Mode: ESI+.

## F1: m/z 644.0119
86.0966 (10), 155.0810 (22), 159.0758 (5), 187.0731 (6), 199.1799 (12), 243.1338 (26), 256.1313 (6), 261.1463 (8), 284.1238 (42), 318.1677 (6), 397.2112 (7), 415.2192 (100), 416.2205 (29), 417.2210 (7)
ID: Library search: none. No formula scored well. Low-mass fragments fit 159.0758 C6H11N2O3+, 155.0810 C7H11N2O2+, 86.0966 C5H12N+. It comes off at 3.6 min.

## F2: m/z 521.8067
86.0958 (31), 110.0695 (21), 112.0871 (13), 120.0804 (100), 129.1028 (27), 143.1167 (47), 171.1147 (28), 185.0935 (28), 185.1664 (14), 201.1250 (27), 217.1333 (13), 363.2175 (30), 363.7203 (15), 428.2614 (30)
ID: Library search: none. No formula scored well. Low-mass fragments fit 120.0804 C8H10N+, 86.0958 C5H12N+. It comes off at 3.6 min.

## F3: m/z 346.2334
84.0802 (23, C5H10N+), 86.0961 (52, C5H12N+), 109.1049 (12), 120.0803 (15, C8H10N+), 128.1058 (13, C7H14NO+), 130.0632 (15), 130.0872 (12), 137.0963 (11, C9H13O+), 146.1169 (30, C7H16NO2+), 158.0969 (14, C11H12N+), 159.1138 (14), 171.1496 (21, C9H19N2O+), 173.1278 (100, C8H17N2O2+), 175.1162 (19)
ID: Tentative composition C16H32N3O5+. (p = 0.56). It comes off at 3.6 min.

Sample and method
Organism or sample type: Mus musculus
MS platform: maXis
Preparation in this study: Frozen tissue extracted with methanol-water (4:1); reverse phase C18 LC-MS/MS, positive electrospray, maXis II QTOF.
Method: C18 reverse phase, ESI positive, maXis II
Latitude and longitude as deposited: 32.88 N, 117.23 W
Treatment: gavage of labeled Tyr-CA
Material: small intestine
Extract: methanol-water (4:1)
Sex: male
Medium: normal chow
Project: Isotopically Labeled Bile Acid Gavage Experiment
